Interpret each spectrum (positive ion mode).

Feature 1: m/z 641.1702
317.106(26) 359.196(1) 461.173(1) 479.117(100)(C22H23O12+)
Interpretation: C28H33O17+; most likely C28H33O17 as [M]+. No structure assigned. RT = 36.4 min CE 35.
Structure candidates for C28H33O17 [M]+, most likely first: 0.30 Petunidin 3,5-O-diglucoside, COc1cc(-c2[o+]c3cc(O)cc(OC4OC(CO)C(O)C(O)C4O)c3cc2OC2OC(CO)C(O)C(O)C2O)cc(O)c1O; 0.05 COc1cc(-c2[o+]c3cc(OC4OC(CO)C(O)C(O)C4O)cc(O)c3cc2OC2OC(CO)C(O)C(O)C2O)cc(O)c1O; 0.65 none of these

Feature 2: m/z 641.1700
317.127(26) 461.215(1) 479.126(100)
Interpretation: C28H33O17+; most likely C28H33O17 as [M]+. No structure assigned. RT = 36.4 min CE 35.

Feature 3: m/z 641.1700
317.100(19) 461.243(1) 479.097(100)(C25H19O10+) 480.075(5)
Interpretation: Tentative composition C28H33O17+. A better scan would help confirm this. RT = 36.4 min CE 35.
Structure candidates for C28H33O17 [M]+, most likely first: 0.21 Petunidin 3,5-O-diglucoside, COc1cc(-c2[o+]c3cc(O)cc(OC4OC(CO)C(O)C(O)C4O)c3cc2OC2OC(CO)C(O)C(O)C2O)cc(O)c1O; 0.04 COc1cc(-c2[o+]c3cc(OC4OC(CO)C(O)C(O)C4O)cc(O)c3cc2OC2OC(CO)C(O)C(O)C2O)cc(O)c1O; 0.75 none of these

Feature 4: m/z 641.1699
317.121(27) 461.247(1) 479.119(100)(C22H23O12+)
Interpretation: C28H33O17+; most likely C28H33O17 as [M]+. No structure assigned. RT = 36.4 min CE 35.
Structure candidates for C28H33O17 [M]+, most likely first: 0.29 Petunidin 3,5-O-diglucoside, COc1cc(-c2[o+]c3cc(O)cc(OC4OC(CO)C(O)C(O)C4O)c3cc2OC2OC(CO)C(O)C(O)C2O)cc(O)c1O; 0.05 COc1cc(-c2[o+]c3cc(OC4OC(CO)C(O)C(O)C4O)cc(O)c3cc2OC2OC(CO)C(O)C(O)C2O)cc(O)c1O; 0.66 none of these

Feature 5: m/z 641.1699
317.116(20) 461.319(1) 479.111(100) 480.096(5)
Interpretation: Tentative composition C28H33O17+. A better scan would help confirm this. Some main peaks are unassigned, so the spectrum may be mixed. RT = 36.5 min CE 35.

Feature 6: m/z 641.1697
317.103(26)(C17H17O6+) 461.226(1) 479.105(100)(C18H23O15+)
Interpretation: Tentative composition C28H33O17+. A better scan would help confirm this. RT = 36.5 min CE 35.
Structure candidates for C28H33O17 [M]+, most likely first: 0.21 Petunidin 3,5-O-diglucoside, COc1cc(-c2[o+]c3cc(O)cc(OC4OC(CO)C(O)C(O)C4O)c3cc2OC2OC(CO)C(O)C(O)C2O)cc(O)c1O; 0.04 COc1cc(-c2[o+]c3cc(OC4OC(CO)C(O)C(O)C4O)cc(O)c3cc2OC2OC(CO)C(O)C(O)C2O)cc(O)c1O; 0.75 none of these

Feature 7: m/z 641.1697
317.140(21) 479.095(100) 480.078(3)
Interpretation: Tentative composition C28H33O17+. A better scan would help confirm this. RT = 36.5 min CE 35.

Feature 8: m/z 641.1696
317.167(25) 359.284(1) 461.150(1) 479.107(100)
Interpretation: Tentative composition C28H33O17+. A better scan would help confirm this. RT = 36.5 min CE 35.

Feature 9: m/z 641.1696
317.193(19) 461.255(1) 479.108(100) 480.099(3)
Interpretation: Tentative composition C28H33O17+. A better scan would help confirm this. Some main peaks are unassigned, so the spectrum may be mixed. RT = 36.5 min CE 35.

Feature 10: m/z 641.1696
317.116(16)(C21H17O3+) 318.210(17) 319.220(4) 462.295(1) 479.139(35)(C19H27O14+) 480.161(100)(C23H28O11+•) 481.192(29) 625.367(1)
Interpretation: Tentative composition C28H33O17+. A better scan would help confirm this. RT = 36.5 min CE 35.
Structure candidates for C28H33O17 [M]+, most likely first: 0.17 Petunidin 3,5-O-diglucoside, COc1cc(-c2[o+]c3cc(O)cc(OC4OC(CO)C(O)C(O)C4O)c3cc2OC2OC(CO)C(O)C(O)C2O)cc(O)c1O; 0.83 none of these

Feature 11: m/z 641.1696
317.109(27) 461.126(1) 479.082(100)(C21H19O13+)
Interpretation: Tentative composition C28H33O17+. A better scan would help confirm this. RT = 36.5 min CE 35.
Structure candidates for C28H33O17 [M]+, most likely first: 0.21 Petunidin 3,5-O-diglucoside, COc1cc(-c2[o+]c3cc(O)cc(OC4OC(CO)C(O)C(O)C4O)c3cc2OC2OC(CO)C(O)C(O)C2O)cc(O)c1O; 0.04 COc1cc(-c2[o+]c3cc(OC4OC(CO)C(O)C(O)C4O)cc(O)c3cc2OC2OC(CO)C(O)C(O)C2O)cc(O)c1O; 0.75 none of these

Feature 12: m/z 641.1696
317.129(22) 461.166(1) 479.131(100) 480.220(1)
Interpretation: Tentative composition C28H33O17+. A better scan would help confirm this. RT = 36.5 min CE 35.

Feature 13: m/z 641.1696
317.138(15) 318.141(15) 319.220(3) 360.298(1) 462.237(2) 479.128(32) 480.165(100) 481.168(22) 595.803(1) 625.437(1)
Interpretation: Tentative composition C28H33O17+. A better scan would help confirm this. RT = 36.6 min CE 35.

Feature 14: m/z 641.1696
317.114(25) 359.156(1) 461.235(1) 479.133(100)(C26H23O9+)
Interpretation: Tentative composition C28H33O17+. A better scan would help confirm this. RT = 36.6 min CE 35.
Structure candidates for C28H33O17 [M]+, most likely first: 0.18 Petunidin 3,5-O-diglucoside, COc1cc(-c2[o+]c3cc(O)cc(OC4OC(CO)C(O)C(O)C4O)c3cc2OC2OC(CO)C(O)C(O)C2O)cc(O)c1O; 0.03 COc1cc(-c2[o+]c3cc(OC4OC(CO)C(O)C(O)C4O)cc(O)c3cc2OC2OC(CO)C(O)C(O)C2O)cc(O)c1O; 0.79 none of these

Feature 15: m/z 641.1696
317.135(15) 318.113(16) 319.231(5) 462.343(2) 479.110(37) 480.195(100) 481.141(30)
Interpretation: Tentative composition C28H33O17+. A better scan would help confirm this. RT = 36.6 min CE 35.

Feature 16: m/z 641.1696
317.113(26) 479.142(100)(C19H27O14+)
Interpretation: Tentative composition C28H33O17+. A better scan would help confirm this. RT = 36.6 min CE 35.
Structure candidates for C28H33O17 [M]+, most likely first: 0.21 Petunidin 3,5-O-diglucoside, COc1cc(-c2[o+]c3cc(O)cc(OC4OC(CO)C(O)C(O)C4O)c3cc2OC2OC(CO)C(O)C(O)C2O)cc(O)c1O; 0.04 COc1cc(-c2[o+]c3cc(OC4OC(CO)C(O)C(O)C4O)cc(O)c3cc2OC2OC(CO)C(O)C(O)C2O)cc(O)c1O; 0.75 none of these

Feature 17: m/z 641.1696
317.086(22)(C13H17O9+) 479.120(100)(C22H23O12+) 480.132(4)
Interpretation: Tentative composition C28H33O17+. RT = 36.6 min CE 35.

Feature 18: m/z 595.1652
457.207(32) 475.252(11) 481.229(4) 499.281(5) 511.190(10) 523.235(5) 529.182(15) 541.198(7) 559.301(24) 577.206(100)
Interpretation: Tentative composition C27H31O15+. A better scan would help confirm this. Some main peaks are unassigned, so the spectrum may be mixed. RT = 36.6 min CE 35.

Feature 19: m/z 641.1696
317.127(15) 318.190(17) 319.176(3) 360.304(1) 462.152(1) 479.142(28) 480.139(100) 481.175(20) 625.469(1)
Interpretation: Tentative composition C28H33O17+. A better scan would help confirm this. RT = 36.6 min CE 35.

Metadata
Listed for the study as a whole: Petroselinum crispum, blank sample
Instrument: LTQ-FT (Thermo Fisher Scientific)
Sample: organism: Petroselinum crispum; treatment: cultivation shelf grown, 15N labeled; tissue: shoot
Study: LC-MS analysis of parsley
Repository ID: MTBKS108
